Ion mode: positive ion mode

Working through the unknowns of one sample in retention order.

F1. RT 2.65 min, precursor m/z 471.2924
# minor [<10%]
87.0999; 116.0707 [C5H10NO2+]; 120.0809 [C8H10N+]; 129.1024 [C6H13N2O+]; 132.1021 [C6H14NO2+]; 199.1810 [C11H23N2O+]
# intermediate [10-50%]
70.0655 [C4H8N+]; 72.0811 [C4H10N+]; 84.0809 [C5H10N+]; 128.0708 [C6H10NO2+]; 136.0761 [C8H10NO+]; 168.1133 [C8H14N3O+]; 245.1861 [C12H25N2O3+]
# dominant [>50%]
86.0965 [C5H12N+]
Result: Ion formula probably C21H39N6O6+.

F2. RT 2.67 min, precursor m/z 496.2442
# minor [<10%]
116.0710 [C5H10NO2+]; 147.1133 [C6H15N2O2+]; 173.0926 [C7H13N2O3+]
# intermediate [10-50%]
70.0654 [C4H8N+]; 72.0811 [C4H10N+]; 74.0604 [C3H8NO+]; 84.0809 [C5H10N+]; 86.0965 [C5H12N+]; 110.0717 [C5H8N3+]; 120.0810 [C8H10N+]; 136.0762 [C8H10NO+]; 194.0820 [C10H12NO3+]; 195.1217
# dominant [>50%]
194.1181 [C11H16NO2+]
Result: Likely formula C27H33N3O6 ([M+H]+, ion C27H34N3O6+). A better scan would help confirm this.
Ranked candidates for C27H33N3O6 [M+H]+: 0.07 COc1c2ccc(c1OC)Oc1cc(ccc1O)C=CC(=O)NCCCNCCCCNC(=O)C=C2 | 0.05 COc1ccc2cc1Oc1cc(cc(OC)c1O)C=CC(=O)NCCCCNCCCNC(=O)C=C2 | 0.03 COc1cc2ccc1Oc1cc(cc(OC)c1O)C=CC(=O)NCCCCNCCCNC(=O)C=C2 (in silico) | 0.03 COc1cc2ccc1Oc1cc(cc(OC)c1O)C=CC(=O)NCCCNCCCCNC(=O)C=C2 (in silico) | 0.82 none of these

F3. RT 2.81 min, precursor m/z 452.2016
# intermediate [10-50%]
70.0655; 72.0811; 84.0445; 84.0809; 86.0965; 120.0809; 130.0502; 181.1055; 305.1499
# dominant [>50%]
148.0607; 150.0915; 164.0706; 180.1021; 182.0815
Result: By mass alone: 150.0915 C9H12NO+, 148.0607 C5H10NO4+, 130.0502 C5H8NO3+, 120.0809 C8H10N+, 86.0965 C5H12N+, 84.0809 C5H10N+, 84.0445 C4H6NO+, 72.0811 C4H10N+, 70.0655 C4H8N+. Commonly read as 120.0809 (phenylalanine immonium), 86.0965 (leucine or isoleucine immonium), 84.0809 (lysine or pipecolate immonium), though other structures fit. No confident formula. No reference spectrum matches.

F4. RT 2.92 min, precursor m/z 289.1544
# minor [<10%]
152.0709 [C8H10NO2+ (C8H11NO lost)]; 243.0443; 244.0971 [C14H14NO3+ (C2H7N lost)]; 245.0808; 271.1079; 272.0914
# intermediate [10-50%]
86.0965 [C5H12N+]; 124.0759 [C7H10NO+ (C9H11NO2 lost)]; 126.0916 [C7H12NO+ (C9H9NO2 lost)]; 136.0760 [C8H10NO+ (C8H11NO2 lost)]; 138.0916 [C8H12NO+ (C8H9NO2 lost)]; 165.0742; 166.0866 [C9H12NO2+ (C7H9NO lost)]
# dominant [>50%]
164.0706 [C9H10NO2+ (C7H11NO lost)]
Result: Ion formula probably C16H21N2O3+.

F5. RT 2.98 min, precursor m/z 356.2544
# minor [<10%]
116.0708 [C5H10NO2+]; 184.1893; 227.1753 [C12H23N2O2+ (C6H11NO2 lost)]; 243.1705 [C12H23N2O3+ (C6H11NO lost)]
# intermediate [10-50%]
100.1121 [C6H14N+]; 155.1180 [C8H15N2O+]; 199.1446 [C10H19N2O2+ (C8H15NO2 lost)]; 199.1809 [C11H23N2O+ (C7H11NO3 lost)]; 212.1841; 239.1754 [C13H23N2O2+ (C5H11NO2 lost)]
# dominant [>50%]
86.0965 [C5H12N+]; 98.0965 [C6H12N+]; 183.1859 [C11H23N2+ (C7H11NO4 lost)]; 211.1807 [C12H23N2O+ (C6H11NO3 lost)]
Result: Ion formula probably C18H34N3O4+.

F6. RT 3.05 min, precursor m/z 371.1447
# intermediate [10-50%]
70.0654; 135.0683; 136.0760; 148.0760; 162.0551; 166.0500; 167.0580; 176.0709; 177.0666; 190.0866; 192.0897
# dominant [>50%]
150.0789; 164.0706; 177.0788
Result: Tentative formulas, best first: C16H23N2O8+ (96% of fragment height). The first would be C16H22N2O8 as [M+H]+. Under C16H23N2O8+: fragments: 190.0866 C11H12NO2+, 177.0666 C9H9N2O2+, 176.0709 C10H10NO2+, 166.0500 C8H8NO3+, 164.0706 C9H10NO2+, 162.0551 C9H8NO2+, 148.0760 C9H10NO+, 136.0760 C8H10NO+, 70.0654 C4H8N+. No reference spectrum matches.

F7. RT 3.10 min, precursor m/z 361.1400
# intermediate [10-50%]
70.0655 [C4H8N+]; 148.0762 [C9H10NO+]; 166.0864 [C9H12NO2+ (C9H9NO4 lost)]; 178.0864 [C10H12NO2+ (C8H9NO4 lost)]; 204.0636; 255.1128 [C15H15N2O2+ (C3H6O4 lost)]; 274.1270; 283.1078 [C16H15N2O3+ (C2H6O3 lost)]; 291.1953; 315.1341 [C17H19N2O4+ (CH2O2 lost)]; 333.1447 [C17H21N2O5+ (CO lost)]; 361.1398 [C18H21N2O6+ precursor]
# dominant [>50%]
273.1234 [C15H17N2O3+ (C3H4O3 lost)]; 301.1186 [C16H17N2O4+ (C2H4O2 lost)]
Result: Likely formula C18H20N2O6 ([M+H]+, ion C18H21N2O6+).
Ranked candidates for C18H20N2O6 [M+H]+: 0.09 CC1=C(CCC(=O)O)C(=Cc2[nH]c(C=O)c(C)c2CCC(=O)O)NC1=O (in silico) | 0.03 Cc1c(-c2[nH]c(C=O)c(CCC(=O)O)c2C)[nH]c(C=O)c1CCC(=O)O (in silico) | 0.03 Cc1c(C=O)[nH]c(-c2[nH]c(C=O)c(C)c2CCC(=O)O)c1CCC(=O)O (in silico) | 0.85 none of these

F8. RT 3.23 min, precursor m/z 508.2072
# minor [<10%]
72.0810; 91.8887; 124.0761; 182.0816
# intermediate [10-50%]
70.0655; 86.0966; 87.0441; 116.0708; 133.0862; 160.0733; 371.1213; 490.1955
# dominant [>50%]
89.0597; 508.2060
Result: By mass alone: 133.0862 C6H13O3+, 124.0761 C7H10NO+, 116.0708 C5H10NO2+, 89.0597 C4H9O2+, 87.0441 C4H7O2+, 86.0966 C5H12N+, 72.0810 C4H10N+, 70.0655 C4H8N+. Commonly read as 133.0862 (polyethylene glycol unit), 89.0597 (polyethylene glycol unit), 86.0966 (leucine or isoleucine immonium), though other structures fit. No confident formula. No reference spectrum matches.

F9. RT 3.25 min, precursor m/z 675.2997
# minor [<10%]
70.0654 [C4H8N+]; 86.0965 [C5H12N+]; 202.0842 [C10H13NNaO2+]; 325.1162 [C16H18N2NaO4+]; 325.1519; 357.1208
# intermediate [10-50%]
217.0710 [C9H13O6+]; 342.1504; 343.1634 [C17H24N2NaO4+]; 357.1421
# dominant [>50%]
341.1471
Result: Ion formula probably C34H44N4NaO9+. This ion alone may not settle the call.

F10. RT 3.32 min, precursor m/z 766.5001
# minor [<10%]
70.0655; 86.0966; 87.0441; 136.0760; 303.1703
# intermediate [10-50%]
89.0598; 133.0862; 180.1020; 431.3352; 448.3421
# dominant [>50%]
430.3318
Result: By mass alone: 133.0862 C6H13O3+, 89.0598 C4H9O2+, 87.0441 C4H7O2+, 86.0966 C5H12N+, 70.0655 C4H8N+. Commonly read as 89.0598 (polyethylene glycol unit), though other structures fit. No confident formula. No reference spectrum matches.

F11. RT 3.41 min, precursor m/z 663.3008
# minor [<10%]
120.0810 [C8H10N+]; 326.1214
# intermediate [10-50%]
70.0654 [C4H8N+]; 86.0965 [C5H12N+]; 89.0598; 124.0760 [C7H10NO+]; 136.0761 [C8H10NO+]; 138.0916 [C8H12NO+]; 190.0502 [C10H8NO3+]; 204.0657 [C11H10NO3+]; 297.1238 [C17H17N2O3+]; 325.1185 [C18H17N2O4+]; 337.1183 [C19H17N2O4+]
# dominant [>50%]
166.0864 [C9H12NO2+]
Result: Likely formula C35H42N4O9 ([M+H]+, ion C35H43N4O9+).
Ranked candidates for C35H42N4O9 [M+H]+: 0.13 COC(=O)C1C(=O)c2c([nH]c(Cc3[nH]c(C=O)c(C)c3CCO)c2C)C1c1[nH]c(CC2NC(=O)C(CCO)=C2C)c(C)c1CCC(=O)O (in silico) | 0.03 CC(=O)CCc1c(C2c3[nH]c(Cc4[nH]c(C=O)c(C)c4CCO)c(C)c3C(=O)C2C(=O)O)[nH]c(CC2NC(=O)C(C(O)CO)=C2C)c1C | 0.84 none of these

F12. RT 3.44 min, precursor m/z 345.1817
# minor [<10%]
124.0761 [C7H10NO+]; 221.1000
# intermediate [10-50%]
81.0700 [C6H9+]; 86.0965 [C5H12N+]; 160.0760 [C10H10NO+ (C9H15NO3 lost)]; 178.0866 [C10H12NO2+ (C9H13NO2 lost)]; 180.1021 [C10H14NO2+ (C9H11NO2 lost)]; 194.0816 [C10H12NO3+ (C9H13NO lost)]; 208.0974 [C11H14NO3+ (C8H11NO lost)]; 222.1127 [C12H16NO3+ (C7H9NO lost)]; 223.1205 [C12H17NO3+•]; 291.1956; 345.1797 [C19H25N2O4+ precursor]
# dominant [>50%]
220.0970 [C12H14NO3+ (C7H11NO lost)]
Result: Ion formula probably C19H25N2O4+. This spectrum alone may not be enough to confirm it.

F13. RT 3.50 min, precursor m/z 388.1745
# minor [<10%]
86.0966; 95.0855 [C7H11+]; 107.0857; 120.0811; 124.0760; 147.0445 [C9H7O2+]; 155.0860 [C12H11+]; 159.1169; 183.0810 [C13H11O+]; 353.2478
# intermediate [10-50%]
227.0705 [C14H11O3+ (C7H15NO3 lost)]; 246.1107; 258.0844
# dominant [>50%]
257.0809 [C15H13O4+ (C6H13NO2 lost)]
Result: Likely formula C21H22O6 ([M+NH4]+, ion C21H26NO6+).

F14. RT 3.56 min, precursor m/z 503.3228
# intermediate [10-50%]
86.0965 [C5H12N+]; 147.0807 [C10H11O+]; 156.1132 [C7H14N3O+]; 166.0864 [C9H12NO2+]; 216.0633; 252.1709 [C13H22N3O2+]; 326.1905; 345.1448 [C18H21N2O5+ (C9H22N2 lost)]; 387.2469; 503.3230 [C27H43N4O5+ precursor]
# dominant [>50%]
203.1435 [C14H19O+]; 208.1084 [C10H14N3O2+]; 325.1870 [C15H25N4O4+ (C12H18O lost)]; 386.2437 [C22H32N3O3+ (C5H11NO2 lost)]
Result: Ion formula probably C27H43N4O5+.

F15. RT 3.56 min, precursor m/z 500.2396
# intermediate [10-50%]
70.0654 [C4H8N+]; 124.0757 [C7H10NO+]; 138.0917 [C8H12NO+]; 150.0916 [C9H12NO+]; 152.0707 [C8H10NO2+]; 166.0862 [C9H12NO2+]; 168.1020 [C9H14NO2+]; 182.0816 [C9H12NO3+]; 229.1547 [C11H21N2O3+]; 359.1599 [C19H23N2O5+ (C7H11NO2 lost)]; 363.1553 [C18H23N2O6+ (C8H11NO lost)]
# dominant [>50%]
194.0816 [C10H12NO3+]; 345.1446 [C18H21N2O5+ (C8H13NO2 lost)]; 375.1552 [C19H23N2O6+ (C7H11NO lost)]
Result: Ion formula probably C26H34N3O7+. A better scan would help confirm this.
